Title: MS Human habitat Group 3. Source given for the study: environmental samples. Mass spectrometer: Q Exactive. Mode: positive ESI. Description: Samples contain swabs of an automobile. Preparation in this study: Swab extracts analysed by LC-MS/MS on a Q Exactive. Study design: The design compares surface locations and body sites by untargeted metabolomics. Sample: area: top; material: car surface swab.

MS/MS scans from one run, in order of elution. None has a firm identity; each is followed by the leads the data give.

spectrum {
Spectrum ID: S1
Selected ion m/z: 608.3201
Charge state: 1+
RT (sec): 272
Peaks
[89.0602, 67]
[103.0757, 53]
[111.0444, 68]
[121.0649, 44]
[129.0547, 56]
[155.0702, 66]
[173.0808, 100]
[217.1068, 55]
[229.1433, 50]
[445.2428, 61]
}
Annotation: Fragments with one fitting formula: 155.0702 C8H11O3+, 129.0547 C6H9O3+, 121.0649 C8H9O+, 111.0444 C6H7O2+, 103.0757 C5H11O2+, 89.0602 C4H9O2+. Formula candidates: C28H51NO11P+ (97% of fragment height). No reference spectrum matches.

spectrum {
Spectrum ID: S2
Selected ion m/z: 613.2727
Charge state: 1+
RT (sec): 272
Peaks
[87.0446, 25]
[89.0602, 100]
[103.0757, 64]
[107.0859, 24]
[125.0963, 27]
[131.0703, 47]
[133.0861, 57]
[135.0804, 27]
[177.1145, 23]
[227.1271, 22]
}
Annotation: Fragments with one fitting formula: 131.0703 C6H11O3+, 125.0963 C8H13O+, 107.0859 C8H11+, 103.0757 C5H11O2+, 89.0602 C4H9O2+, 87.0446 C4H7O2+. No formula scored well. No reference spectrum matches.

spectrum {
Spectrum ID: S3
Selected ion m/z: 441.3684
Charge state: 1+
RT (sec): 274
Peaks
[81.0705, 5] C6H9+
[83.0862, 3]
[93.0704, 3]
[95.0861, 5] C7H11+
[107.0859, 5] C8H11+
[109.1015, 4]
[125.0963, 5] C8H13O+
[320.2947, 100] C21H38NO+
[321.2979, 28]
[338.3053, 5] C21H40NO2+
}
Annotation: Tentatively CCCCCCC(O)CC=CCCCCCCCC(=O)NCCC[N+](C)(C)CC(=O)[O-] or a related isomer (C25H48N2O4, [M+H]+). Confidence 0.59.
Chance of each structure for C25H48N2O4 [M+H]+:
- CCCCCCC(O)CC=CCCCCCCCC(=O)NCCC[N+](C)(C)CC(=O)[O-], p=0.59
- not listed, p=0.41

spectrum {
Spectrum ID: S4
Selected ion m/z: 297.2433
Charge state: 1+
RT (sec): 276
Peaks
[81.0704, 38] C6H9+
[83.0861, 17] C6H11+
[93.0703, 19] C7H9+
[95.0860, 42] C7H11+
[107.0859, 20] C8H11+
[109.1015, 24] C8H13+
[121.1013, 21] C9H13+
[133.0648, 100] C9H9O+
[135.1168, 17] C10H15+
[279.2315, 21] C18H31O2+
}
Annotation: Tentative composition C18H33O3+. This scan alone may not settle the call. Confidence 0.61.

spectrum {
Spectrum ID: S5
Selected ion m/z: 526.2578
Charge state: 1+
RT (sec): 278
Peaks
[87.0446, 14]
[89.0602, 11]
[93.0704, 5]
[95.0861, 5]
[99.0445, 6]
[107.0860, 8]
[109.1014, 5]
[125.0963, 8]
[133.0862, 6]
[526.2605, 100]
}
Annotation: Fragments with one fitting formula: 125.0963 C8H13O+, 109.1014 C8H13+, 107.0860 C8H11+, 99.0445 C5H7O2+, 95.0861 C7H11+, 93.0704 C7H9+, 89.0602 C4H9O2+, 87.0446 C4H7O2+. No formula scored well. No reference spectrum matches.

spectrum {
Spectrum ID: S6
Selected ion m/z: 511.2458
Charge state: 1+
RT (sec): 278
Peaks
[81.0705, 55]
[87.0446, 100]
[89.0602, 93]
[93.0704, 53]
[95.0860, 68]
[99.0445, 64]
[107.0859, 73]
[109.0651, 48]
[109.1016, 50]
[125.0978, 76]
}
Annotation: Fragments with one fitting formula: 109.1016 C8H13+, 109.0651 C7H9O+, 107.0859 C8H11+, 99.0445 C5H7O2+, 95.0860 C7H11+, 93.0704 C7H9+, 89.0602 C4H9O2+, 87.0446 C4H7O2+, 81.0705 C6H9+. No formula scored well. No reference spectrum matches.

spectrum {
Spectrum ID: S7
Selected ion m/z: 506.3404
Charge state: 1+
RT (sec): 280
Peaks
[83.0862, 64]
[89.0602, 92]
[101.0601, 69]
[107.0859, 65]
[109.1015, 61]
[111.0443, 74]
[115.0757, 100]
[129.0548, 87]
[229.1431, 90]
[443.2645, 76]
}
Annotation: Fragments with one fitting formula: 129.0548 C6H9O3+, 115.0757 C6H11O2+, 111.0443 C6H7O2+, 109.1015 C8H13+, 107.0859 C8H11+, 101.0601 C5H9O2+, 89.0602 C4H9O2+, 83.0862 C6H11+. No formula scored well. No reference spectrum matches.

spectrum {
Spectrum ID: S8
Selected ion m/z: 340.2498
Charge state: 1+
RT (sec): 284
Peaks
[81.0705, 33] C6H9+
[88.0399, 15] C3H6NO2+
[93.0704, 15] C7H9+
[95.0860, 38] C7H11+
[106.0502, 100] C3H8NO3+
[107.0858, 19] C8H11+
[109.1015, 25] C8H13+
[121.1014, 16] C9H13+
[133.1013, 18]
[340.2506, 17] precursor
}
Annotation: Likely formula C19H33NO4 ([M+H]+, ion C19H34NO4+). Class: Carboxylic acids and derivatives. Confidence 0.78.

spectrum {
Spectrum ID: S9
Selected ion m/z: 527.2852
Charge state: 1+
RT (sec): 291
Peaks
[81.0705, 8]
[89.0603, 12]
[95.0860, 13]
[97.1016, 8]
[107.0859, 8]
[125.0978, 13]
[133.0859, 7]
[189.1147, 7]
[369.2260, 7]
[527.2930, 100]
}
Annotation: Fragments with one fitting formula: 107.0859 C8H11+, 97.1016 C7H13+, 95.0860 C7H11+, 89.0603 C4H9O2+, 81.0705 C6H9+. No formula scored well. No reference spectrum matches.

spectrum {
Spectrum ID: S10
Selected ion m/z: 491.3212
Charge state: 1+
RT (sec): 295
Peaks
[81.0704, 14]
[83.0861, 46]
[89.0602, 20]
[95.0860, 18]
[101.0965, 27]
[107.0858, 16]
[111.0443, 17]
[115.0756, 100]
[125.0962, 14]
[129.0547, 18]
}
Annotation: Formula candidates: C25H47O9+ (93% of fragment height). If right, neutral C25H46O9, [M+H]+. Under C25H47O9+: assigned ions: 129.0547 C6H9O3+, 125.0962 C8H13O+, 115.0756 C6H11O2+, 111.0443 C6H7O2+, 107.0858 C8H11+, 101.0965 C6H13O+, 95.0860 C7H11+, 89.0602 C4H9O2+, 83.0861 C6H11+, 81.0704 C6H9+. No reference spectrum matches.

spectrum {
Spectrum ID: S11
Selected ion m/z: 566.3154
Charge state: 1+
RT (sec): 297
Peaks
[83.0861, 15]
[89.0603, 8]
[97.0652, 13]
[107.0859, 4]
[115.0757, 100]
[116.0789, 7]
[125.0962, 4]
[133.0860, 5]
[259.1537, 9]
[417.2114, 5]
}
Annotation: Fragments with one fitting formula: 115.0757 C6H11O2+, 97.0652 C6H9O+, 89.0603 C4H9O2+, 83.0861 C6H11+. Formula candidates: C26H48NO12+ (85% of fragment height); C30H48NO7S+ (88% of fragment height). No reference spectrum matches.

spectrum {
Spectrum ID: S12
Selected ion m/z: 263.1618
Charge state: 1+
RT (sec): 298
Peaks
[81.0705, 25] C6H9+
[93.0704, 16] C7H9+
[95.0860, 22] C7H11+
[107.0858, 17] C8H11+
[109.1015, 18] C8H13+
[119.0859, 10] C9H11+
[121.1014, 19] C9H13+
[133.1014, 11]
[135.1186, 11]
[263.1618, 100] precursor
}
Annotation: Tentative composition C14H24NaO3+. Confidence 0.88.

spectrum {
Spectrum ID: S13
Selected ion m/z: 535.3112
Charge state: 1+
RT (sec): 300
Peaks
[81.0705, 5] C6H9+
[83.0861, 45] C6H11+
[89.0602, 10] C4H9O2+
[97.0652, 14] C6H9O+
[101.0965, 19] C6H13O+
[107.0858, 7] C8H11+
[115.0756, 100] C6H11O2+
[116.0788, 7]
[125.0963, 7] C8H13O+
[133.0860, 5]
}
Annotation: Tentative composition C26H47O11+. Confidence 0.65.

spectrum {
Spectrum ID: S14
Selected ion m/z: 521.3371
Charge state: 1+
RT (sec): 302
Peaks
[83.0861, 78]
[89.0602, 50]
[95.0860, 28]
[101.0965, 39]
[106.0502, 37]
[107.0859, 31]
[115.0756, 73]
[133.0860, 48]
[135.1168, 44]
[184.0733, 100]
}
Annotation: Fragments with one fitting formula: 135.1168 C10H15+, 115.0756 C6H11O2+, 107.0859 C8H11+, 106.0502 C3H8NO3+, 101.0965 C6H13O+, 95.0860 C7H11+, 89.0602 C4H9O2+, 83.0861 C6H11+. No formula scored well. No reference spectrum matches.

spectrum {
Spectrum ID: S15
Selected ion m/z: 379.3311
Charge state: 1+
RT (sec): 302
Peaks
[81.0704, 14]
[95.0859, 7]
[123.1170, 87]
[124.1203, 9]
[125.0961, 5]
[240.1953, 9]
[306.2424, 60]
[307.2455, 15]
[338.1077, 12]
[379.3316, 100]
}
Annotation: Fragments with one fitting formula: 125.0961 C8H13O+, 123.1170 C9H15+, 95.0859 C7H11+, 81.0704 C6H9+. Formula candidates: C23H43N2O2+ (72% of fragment height). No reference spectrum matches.

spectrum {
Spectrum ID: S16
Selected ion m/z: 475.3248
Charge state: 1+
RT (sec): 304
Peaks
[81.0705, 5] C6H9+
[83.0861, 6] C6H11+
[89.0602, 13] C4H9O2+
[93.0704, 5] C7H9+
[95.0860, 6] C7H11+
[107.0871, 7]
[109.1015, 6] C8H13+
[125.0962, 4] C8H13O+
[133.0860, 7]
[475.3241, 100] precursor
}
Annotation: Likely formula C23H48O8 ([M+Na]+, ion C23H48NaO8+). This ion alone may not settle the call. Confidence 0.74.

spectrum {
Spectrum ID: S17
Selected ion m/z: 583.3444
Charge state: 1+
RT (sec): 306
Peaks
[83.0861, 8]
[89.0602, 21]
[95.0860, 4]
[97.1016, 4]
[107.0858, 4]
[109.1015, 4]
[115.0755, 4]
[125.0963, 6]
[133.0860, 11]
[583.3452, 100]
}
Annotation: Fragments with one fitting formula: 125.0963 C8H13O+, 115.0755 C6H11O2+, 109.1015 C8H13+, 107.0858 C8H11+, 97.1016 C7H13+, 95.0860 C7H11+, 89.0602 C4H9O2+, 83.0861 C6H11+. No formula scored well. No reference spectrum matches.

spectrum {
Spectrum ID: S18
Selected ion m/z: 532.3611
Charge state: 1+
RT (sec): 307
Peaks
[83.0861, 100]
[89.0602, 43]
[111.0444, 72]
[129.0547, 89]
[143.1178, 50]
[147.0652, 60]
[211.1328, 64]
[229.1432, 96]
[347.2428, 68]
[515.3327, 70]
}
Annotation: Fragments with one fitting formula: 143.1178 C7H15N2O+, 129.0547 C6H9O3+, 111.0444 C6H7O2+, 89.0602 C4H9O2+, 83.0861 C6H11+. Formula candidates: C24H47FN7O5+ (90% of fragment height); C29H51NNaO6+ (84% of fragment height). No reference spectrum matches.

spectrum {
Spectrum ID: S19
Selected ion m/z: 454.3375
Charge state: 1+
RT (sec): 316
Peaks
[87.0446, 28] C4H7O2+
[89.0602, 84] C4H9O2+
[95.0860, 20] C7H11+
[103.0394, 100] C4H7O3+
[107.0859, 20] C8H11+
[109.1015, 20] C8H13+
[131.0704, 21] C6H11O3+
[133.0860, 44]
[177.1122, 20] C8H17O4+
[297.1543, 31] C12H25O8+
}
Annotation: Tentatively CCCCCCCCCCOCCOCCOCCOCCOCCOCC(=O)O or a related isomer (C22H44O8, [M+NH4]+). Confidence 0.55.
Chance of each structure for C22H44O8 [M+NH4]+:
- CCCCCCCCCCOCCOCCOCCOCCOCCOCC(=O)O, p=0.55
- not listed, p=0.45

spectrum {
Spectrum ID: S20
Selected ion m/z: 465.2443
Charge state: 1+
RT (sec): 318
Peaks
[81.0704, 6] C6H9+
[89.0602, 6] C4H9O2+
[95.0860, 5] C7H11+
[123.1170, 34] C9H15+
[133.0860, 4]
[182.1539, 7]
[341.2660, 5]
[385.2920, 23]
[386.2953, 6]
[465.2455, 100] precursor
}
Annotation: Likely formula C23H38O8 ([M+Na]+, ion C23H38NaO8+). This ion alone may not settle the call. Confidence 0.81.

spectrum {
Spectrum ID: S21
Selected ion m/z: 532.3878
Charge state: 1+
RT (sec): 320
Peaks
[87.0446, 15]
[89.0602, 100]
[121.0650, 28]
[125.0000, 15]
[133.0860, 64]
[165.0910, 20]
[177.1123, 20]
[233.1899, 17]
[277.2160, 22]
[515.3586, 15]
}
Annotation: Fragments with one fitting formula: 121.0650 C8H9O+, 89.0602 C4H9O2+, 87.0446 C4H7O2+. No formula scored well. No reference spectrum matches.

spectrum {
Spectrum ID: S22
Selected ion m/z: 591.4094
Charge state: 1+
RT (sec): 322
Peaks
[85.1017, 1] C6H13+
[87.0445, 2] C4H7O2+
[89.0602, 14] C4H9O2+
[121.0649, 3] C8H9O+
[133.0859, 9]
[165.0910, 2] C10H13O2+
[177.1121, 2] C8H17O4+
[247.2052, 2] C17H27O+
[291.2315, 3] C19H31O2+
[591.4078, 100] precursor
}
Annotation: Likely formula C29H60O10 ([M+Na]+, ion C29H60NaO10+). Class: Organooxygen compounds. This ion alone may not settle the call. Confidence 0.88.

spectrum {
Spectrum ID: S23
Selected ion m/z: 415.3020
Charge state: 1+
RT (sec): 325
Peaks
[85.1017, 2] C6H13+
[89.0602, 9]
[93.0704, 2] C7H9+
[95.0859, 3] C7H11+
[121.0649, 9] C8H9O+
[133.0860, 5]
[165.0909, 6] C10H13O2+
[271.1536, 14]
[272.1570, 5]
[415.3026, 100] precursor
}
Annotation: The ion is C21H44NaO6+. Class: Organooxygen compounds. This ion alone may not settle the call. Confidence 0.98.

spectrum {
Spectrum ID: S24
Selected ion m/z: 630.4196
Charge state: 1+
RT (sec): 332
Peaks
[85.1017, 27] C6H13+
[87.0446, 21] C4H7O2+
[89.0602, 89] C4H9O2+
[121.0649, 29] C8H9O+
[133.0860, 58]
[155.0702, 28] C8H11O3+
[165.0909, 21] C10H13O2+
[173.0808, 100] C8H13O4+
[177.1122, 14] C8H17O4+
[291.2311, 18]
}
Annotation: Tentative composition C33H60NO10+. Confidence 0.71.

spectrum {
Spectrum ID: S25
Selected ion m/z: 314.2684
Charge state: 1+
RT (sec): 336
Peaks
[76.0399, 100] C2H6NO2+
[81.0704, 19] C6H9+
[83.0860, 14] C6H11+
[85.1017, 13] C6H13+
[95.0859, 33] C7H11+
[97.1015, 11] C7H13+
[109.1015, 21] C8H13+
[123.1170, 10] C9H15+
[149.0596, 45]
[297.2577, 14]
}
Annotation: Tentatively N-palmitoylglycine, CCCCCCCCCCCCCCCC(=O)NCC(=O)O or a related isomer (C18H35NO3, [M+H]+). Confidence 0.63.
Chance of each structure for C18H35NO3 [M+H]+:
- N-palmitoylglycine, CCCCCCCCCCCCCCCC(=O)NCC(=O)O, p=0.26
- not listed, p=0.74

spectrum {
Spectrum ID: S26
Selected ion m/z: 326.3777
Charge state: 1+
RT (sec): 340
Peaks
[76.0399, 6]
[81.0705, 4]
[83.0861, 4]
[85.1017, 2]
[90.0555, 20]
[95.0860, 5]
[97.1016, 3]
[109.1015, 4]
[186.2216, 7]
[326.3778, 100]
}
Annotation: Tentative composition C22H48N+. The call may need more than this one scan.

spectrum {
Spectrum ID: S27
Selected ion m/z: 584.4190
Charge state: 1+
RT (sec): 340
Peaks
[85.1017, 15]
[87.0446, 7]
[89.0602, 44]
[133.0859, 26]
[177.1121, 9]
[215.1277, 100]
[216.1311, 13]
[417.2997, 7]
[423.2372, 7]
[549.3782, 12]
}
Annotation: Fragments with one fitting formula: 89.0602 C4H9O2+, 87.0446 C4H7O2+, 85.1017 C6H13+. Formula candidates: C29H64NO6P2+ (85% of fragment height). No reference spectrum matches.

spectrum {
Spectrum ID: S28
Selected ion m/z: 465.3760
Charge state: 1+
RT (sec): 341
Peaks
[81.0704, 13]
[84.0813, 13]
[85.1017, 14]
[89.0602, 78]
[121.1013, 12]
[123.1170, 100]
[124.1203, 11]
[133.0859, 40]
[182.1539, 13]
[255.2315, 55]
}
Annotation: Fragments with one fitting formula: 123.1170 C9H15+, 121.1013 C9H13+, 89.0602 C4H9O2+, 85.1017 C6H13+, 84.0813 C5H10N+, 81.0704 C6H9+. No formula scored well. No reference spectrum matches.

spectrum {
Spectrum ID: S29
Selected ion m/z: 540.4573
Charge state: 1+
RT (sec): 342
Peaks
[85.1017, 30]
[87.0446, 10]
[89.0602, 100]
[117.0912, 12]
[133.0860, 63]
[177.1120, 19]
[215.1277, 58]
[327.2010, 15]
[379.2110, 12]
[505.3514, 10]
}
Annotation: Fragments with one fitting formula: 117.0912 C6H13O2+, 89.0602 C4H9O2+, 87.0446 C4H7O2+, 85.1017 C6H13+. No formula scored well. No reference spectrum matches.

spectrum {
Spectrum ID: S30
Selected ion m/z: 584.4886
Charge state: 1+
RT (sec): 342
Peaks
[85.1017, 21] C6H13+
[87.0446, 11] C4H7O2+
[89.0602, 100]
[97.1016, 6] C7H13+
[117.0912, 8] C6H13O2+
[133.0860, 63]
[177.1121, 22]
[215.1277, 37] C11H19O4+
[283.2629, 9] C18H35O2+
[371.2270, 14]
}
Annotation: Tentative composition C34H66NO6+. The call may need more than this one scan. Confidence 0.61.

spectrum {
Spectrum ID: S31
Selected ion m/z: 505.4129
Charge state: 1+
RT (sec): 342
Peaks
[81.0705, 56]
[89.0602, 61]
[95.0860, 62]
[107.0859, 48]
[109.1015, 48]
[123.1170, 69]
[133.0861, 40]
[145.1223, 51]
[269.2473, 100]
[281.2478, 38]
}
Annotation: Fragments with one fitting formula: 145.1223 C8H17O2+, 123.1170 C9H15+, 109.1015 C8H13+, 107.0859 C8H11+, 95.0860 C7H11+, 89.0602 C4H9O2+, 81.0705 C6H9+. No formula scored well. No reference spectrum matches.

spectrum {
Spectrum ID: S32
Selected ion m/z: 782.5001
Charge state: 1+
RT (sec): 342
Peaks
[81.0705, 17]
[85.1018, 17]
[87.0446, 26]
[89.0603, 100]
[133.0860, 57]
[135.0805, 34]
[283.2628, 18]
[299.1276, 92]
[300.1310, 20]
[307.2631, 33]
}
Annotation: Fragments with one fitting formula: 89.0603 C4H9O2+, 87.0446 C4H7O2+, 85.1018 C6H13+, 81.0705 C6H9+. No formula scored well. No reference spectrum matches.

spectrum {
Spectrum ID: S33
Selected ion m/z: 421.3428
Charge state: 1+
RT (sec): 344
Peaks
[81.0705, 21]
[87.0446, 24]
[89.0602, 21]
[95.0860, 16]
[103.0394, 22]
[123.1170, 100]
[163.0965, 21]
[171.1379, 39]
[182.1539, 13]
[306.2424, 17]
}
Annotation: Formula candidates: C25H45N2O3+ (83% of fragment height). If right, neutral C25H44N2O3, [M+H]+. Under C25H45N2O3+: assigned ions: 306.2424 C19H32NO2+, 182.1539 C11H20NO+, 171.1379 C10H19O2+, 123.1170 C9H15+, 103.0394 C4H7O3+, 95.0860 C7H11+, 87.0446 C4H7O2+, 81.0705 C6H9+. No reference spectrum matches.

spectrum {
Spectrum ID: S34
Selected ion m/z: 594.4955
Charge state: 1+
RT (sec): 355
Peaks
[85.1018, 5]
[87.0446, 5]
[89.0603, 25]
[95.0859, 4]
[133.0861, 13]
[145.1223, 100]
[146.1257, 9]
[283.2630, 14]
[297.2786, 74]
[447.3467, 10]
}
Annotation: Fragments with one fitting formula: 145.1223 C8H17O2+, 89.0603 C4H9O2+. Formula candidates: C32H68NO8+ (87% of fragment height). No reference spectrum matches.
